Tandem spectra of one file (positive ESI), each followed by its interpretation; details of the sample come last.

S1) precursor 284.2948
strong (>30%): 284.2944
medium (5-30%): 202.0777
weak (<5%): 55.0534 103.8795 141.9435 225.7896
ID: Tentative composition C18H38NO+. Retention 23.5 min. CE 23.

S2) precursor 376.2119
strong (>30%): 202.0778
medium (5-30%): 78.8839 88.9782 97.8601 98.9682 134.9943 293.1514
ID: Tentative composition C21H30NO5+. This ion alone may not settle the call. Retention 23.3 min. CE 23.

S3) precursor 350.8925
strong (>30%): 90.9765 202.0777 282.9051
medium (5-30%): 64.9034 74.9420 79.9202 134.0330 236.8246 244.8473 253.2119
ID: Likely inorganic or metal-containing ion. Retention 23.5 min. CE 23.

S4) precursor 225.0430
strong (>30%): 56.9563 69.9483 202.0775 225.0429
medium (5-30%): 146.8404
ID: Likely inorganic or metal-containing ion. Retention 23.5 min. CE 23.

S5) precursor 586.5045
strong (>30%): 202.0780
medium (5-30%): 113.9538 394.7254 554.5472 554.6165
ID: Likely inorganic or metal-containing ion. Retention 23.3 min. CE 23.

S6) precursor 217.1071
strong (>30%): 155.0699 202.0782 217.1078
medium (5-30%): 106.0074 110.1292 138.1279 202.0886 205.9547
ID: Not annotated. Retention 23.3 min. CE 23.

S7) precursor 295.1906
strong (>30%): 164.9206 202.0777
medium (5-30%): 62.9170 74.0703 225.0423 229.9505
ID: Tentative composition C17H27O4+. This ion alone may not settle the call. Much of the strong signal is not assigned to this ion. The spectrum may be mixed. Retention 23.4 min. CE 23.

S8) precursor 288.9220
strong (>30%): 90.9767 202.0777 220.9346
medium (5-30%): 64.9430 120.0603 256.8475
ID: Likely inorganic or metal-containing ion. This scan alone may not settle the call. Retention 23.5 min. CE 23.

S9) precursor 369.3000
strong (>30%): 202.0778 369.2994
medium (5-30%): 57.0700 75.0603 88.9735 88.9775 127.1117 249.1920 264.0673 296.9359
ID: Tentative composition C22H41O4+. This scan alone may not settle the call. Retention 23.4 min. CE 23.

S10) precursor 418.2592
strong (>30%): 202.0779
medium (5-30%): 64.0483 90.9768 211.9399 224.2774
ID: Ranked ion formulas (unconfirmed): C24H36NO5+ (36% of fragment height). The spectrum may be mixed. Retention 23.4 min. CE 23.

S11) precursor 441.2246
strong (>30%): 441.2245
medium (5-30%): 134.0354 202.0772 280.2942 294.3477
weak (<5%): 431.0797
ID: Tentative composition C24H34NaO6+. Retention 23.4 min. CE 23.
Ranked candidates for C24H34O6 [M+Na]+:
  COCC(Cc1ccc(OC)c(OC)c1)C(COC)Cc1ccc(OC)c(OC)c1, p=30%
  something else, p=70%
Peak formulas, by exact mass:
  134.0354 C8H6O2+•
  441.2245 precursor

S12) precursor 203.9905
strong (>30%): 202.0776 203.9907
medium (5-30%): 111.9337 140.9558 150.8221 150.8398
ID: Likely inorganic or metal-containing ion. Retention 23.3 min. CE 23.

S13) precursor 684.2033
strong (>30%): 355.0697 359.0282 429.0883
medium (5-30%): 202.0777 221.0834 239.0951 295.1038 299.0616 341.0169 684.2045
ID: Likely siloxane background ion. Retention 23.5 min. CE 23.

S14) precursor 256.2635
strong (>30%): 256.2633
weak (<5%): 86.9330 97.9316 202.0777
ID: Tentative composition C16H34NO+. Retention 23.3 min. CE 23.

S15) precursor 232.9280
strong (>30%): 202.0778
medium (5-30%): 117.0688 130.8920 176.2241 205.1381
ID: Likely inorganic or metal-containing ion. This scan alone may not settle the call. Retention 23.3 min. CE 23.

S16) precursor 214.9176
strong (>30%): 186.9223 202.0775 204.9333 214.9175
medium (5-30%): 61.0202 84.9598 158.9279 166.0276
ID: Likely inorganic or metal-containing ion. This scan alone may not settle the call. Retention 23.4 min. CE 23.

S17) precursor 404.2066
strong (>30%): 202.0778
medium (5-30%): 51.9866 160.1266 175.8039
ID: Tentative composition C22H30NO6+. Retention 23.3 min. CE 23.

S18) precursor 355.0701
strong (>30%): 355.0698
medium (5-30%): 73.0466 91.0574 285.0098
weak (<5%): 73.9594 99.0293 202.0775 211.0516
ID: Likely siloxane background ion. Retention 23.5 min. CE 23.

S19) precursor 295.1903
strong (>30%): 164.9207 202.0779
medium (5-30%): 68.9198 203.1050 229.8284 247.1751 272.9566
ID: Tentative composition C17H27O4+. This ion alone may not settle the call. Much of the strong signal is not assigned to this ion. The spectrum may be mixed. Retention 23.6 min. CE 23.

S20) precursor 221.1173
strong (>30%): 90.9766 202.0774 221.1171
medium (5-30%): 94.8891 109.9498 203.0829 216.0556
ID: Tentative composition C13H17O3+. Possibly formed in the source. The spectrum may be mixed. Retention 23.6 min. CE 23.

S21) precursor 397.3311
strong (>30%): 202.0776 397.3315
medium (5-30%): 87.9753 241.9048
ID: Tentative composition C24H45O4+. This scan alone may not settle the call. Retention 23.3 min. CE 23.

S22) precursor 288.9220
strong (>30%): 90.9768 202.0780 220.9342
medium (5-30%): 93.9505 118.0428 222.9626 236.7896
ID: Likely inorganic or metal-containing ion. This scan alone may not settle the call. Retention 23.3 min. CE 23.

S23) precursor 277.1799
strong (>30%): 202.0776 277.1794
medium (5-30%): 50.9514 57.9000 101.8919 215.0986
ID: Tentative composition C17H25O3+. This scan alone may not settle the call. Retention 23.5 min. CE 23.

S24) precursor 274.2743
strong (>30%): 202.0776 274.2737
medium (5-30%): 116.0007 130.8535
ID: Tentative composition C16H36NO2+. Retention 23.4 min. CE 23.

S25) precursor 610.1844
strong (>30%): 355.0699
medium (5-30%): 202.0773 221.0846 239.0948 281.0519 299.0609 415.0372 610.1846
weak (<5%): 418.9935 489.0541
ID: Likely siloxane background ion. Retention 23.5 min. CE 23.

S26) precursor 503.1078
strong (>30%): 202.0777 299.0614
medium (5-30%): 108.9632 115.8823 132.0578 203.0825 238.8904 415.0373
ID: Likely siloxane background ion. Retention 23.4 min. CE 23.

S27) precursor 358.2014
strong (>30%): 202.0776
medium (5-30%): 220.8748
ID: Tentative composition C21H28NO4+. This scan alone may not settle the call. Much of the strong signal is not assigned to this ion. Retention 23.4 min. CE 23.

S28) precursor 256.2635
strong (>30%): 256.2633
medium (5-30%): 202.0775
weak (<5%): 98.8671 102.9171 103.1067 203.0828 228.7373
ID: Tentative composition C16H34NO+. This scan alone may not settle the call. Retention 23.5 min. CE 23.

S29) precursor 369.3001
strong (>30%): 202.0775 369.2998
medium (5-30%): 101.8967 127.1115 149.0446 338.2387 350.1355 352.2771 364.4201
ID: Tentative composition C22H41O4+. The spectrum may be mixed. Retention 23.6 min. CE 23.

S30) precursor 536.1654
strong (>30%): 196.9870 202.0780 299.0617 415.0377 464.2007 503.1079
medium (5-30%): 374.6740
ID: Likely siloxane background ion. Retention 23.4 min. CE 23.

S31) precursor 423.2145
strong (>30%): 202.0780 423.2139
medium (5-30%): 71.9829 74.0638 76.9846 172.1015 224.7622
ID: Ranked ion formulas (unconfirmed): C19H36O8P+ (46% of fragment height). Retention 23.4 min. CE 23.

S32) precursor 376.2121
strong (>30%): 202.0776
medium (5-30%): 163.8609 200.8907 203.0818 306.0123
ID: Tentative composition C21H30NO5+. This ion alone may not settle the call. Retention 23.5 min. CE 23.

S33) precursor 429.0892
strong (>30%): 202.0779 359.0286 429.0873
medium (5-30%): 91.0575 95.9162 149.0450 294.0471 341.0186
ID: Likely siloxane background ion. Retention 23.4 min. CE 23.

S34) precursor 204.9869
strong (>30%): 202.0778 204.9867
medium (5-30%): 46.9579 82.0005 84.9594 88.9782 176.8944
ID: Likely inorganic or metal-containing ion. This scan alone may not settle the call. Retention 23.3 min. CE 23.

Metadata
Organism: Homo sapiens
MS platform: Thermo Orbitrap Exploris 240
Treatment: HCMV infection (TB40/E-GFP)
Time: 24 hours post infection
Strain: HFF-hTERT fibroblasts
Material: cultured fibroblast cells
Run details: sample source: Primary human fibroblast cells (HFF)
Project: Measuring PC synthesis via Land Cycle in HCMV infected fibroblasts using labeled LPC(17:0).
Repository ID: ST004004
